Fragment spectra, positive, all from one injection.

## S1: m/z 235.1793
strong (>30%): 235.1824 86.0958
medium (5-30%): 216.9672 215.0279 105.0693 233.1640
Fragments with one fitting formula: 105.0693 C8H9+, 86.0958 C5H12N+. Often a marker: 86.0958 (leucine or isoleucine immonium); isomers are possible. Tentative formulas, best first: C14H23N2O+ (score 0.48, explains 66%). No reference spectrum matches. tR 153 s.

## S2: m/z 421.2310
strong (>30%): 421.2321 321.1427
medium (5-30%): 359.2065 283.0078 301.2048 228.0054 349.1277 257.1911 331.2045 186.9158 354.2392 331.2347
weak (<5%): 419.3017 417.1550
Tentatively Tri(butoxyethyl)phosphate, CCCCOCCOP(=O)(OCCOCCCC)OCCOCCCC or a related isomer (C18H39O7P, [M+Na]+). tR 364 s.

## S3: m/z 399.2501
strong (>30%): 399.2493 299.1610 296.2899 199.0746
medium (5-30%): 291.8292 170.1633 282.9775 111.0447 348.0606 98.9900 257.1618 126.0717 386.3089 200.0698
Tentatively Tri(butoxyethyl)phosphate, CCCCOCCOP(=O)(OCCOCCCC)OCCOCCCC or a related isomer (C18H39O7P, [M+H]+). tR 362 s.

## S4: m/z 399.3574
strong (>30%): 296.2950 [C19H38NO+ loss of C4H9NO2]
medium (5-30%): 399.3570 [C23H47N2O3+ precursor] 297.2952
weak (<5%): 298.3005 397.3350 181.1217 352.1833 299.1635 341.1962 397.1375 213.0486 313.3722 385.2488 340.9375
[M+H]+ of C23H46N2O3; probably pendecamaine, CCCCCCCCCCCCCCCC(=O)NCCC[N+](C)(C)CC(=O)[O-] or a near isomer. Class: Carboxylic acids and derivatives. (p = 0.80). tR 351 s.
Candidates for C23H46N2O3 [M+H]+, with the chance of each: pendecamaine, CCCCCCCCCCCCCCCC(=O)NCCC[N+](C)(C)CC(=O)[O-], p=80%; other, p=20%

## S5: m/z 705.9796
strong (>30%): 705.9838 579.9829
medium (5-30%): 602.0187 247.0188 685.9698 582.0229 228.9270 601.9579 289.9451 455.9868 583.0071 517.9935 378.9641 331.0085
Mass differences fit HF to 685.9698. Formula: undetermined. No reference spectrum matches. tR 47 s.

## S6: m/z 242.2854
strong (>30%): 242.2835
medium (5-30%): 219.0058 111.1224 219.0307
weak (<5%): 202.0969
Best ion formula, uncertain: C16H36N+. tR 353 s.

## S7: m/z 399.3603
strong (>30%): 296.2948 [C19H38NO+ loss of C4H9NO2]
medium (5-30%): 399.3573 [C23H47N2O3+ precursor] 297.2961
weak (<5%): 99.0841 87.0412 381.2799 109.0990 299.1246 317.9065 289.9178 199.0701 296.3604 309.2044 383.2065
[M+H]+ of C23H46N2O3; probably pendecamaine, CCCCCCCCCCCCCCCC(=O)NCCC[N+](C)(C)CC(=O)[O-] or a near isomer. This scan alone may not settle the call. (p = 0.76). tR 351 s.
Candidates for C23H46N2O3 [M+H]+, with the chance of each: pendecamaine, CCCCCCCCCCCCCCCC(=O)NCCC[N+](C)(C)CC(=O)[O-], p=76%; other, p=24%

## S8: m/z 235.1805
strong (>30%): 235.1816 [C14H23N2O+ precursor]
medium (5-30%): 86.0973 [C5H12N+ loss of C9H11NO] 116.0808
weak (<5%): 171.1050 [C12H13N+•]
Ion C14H23N2O+, likely [M+H]+ of C14H22N2O; structure open. (p = 0.83). tR 48 s.

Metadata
Mass spectrometer: maXis
Run details: run type: blank
Title: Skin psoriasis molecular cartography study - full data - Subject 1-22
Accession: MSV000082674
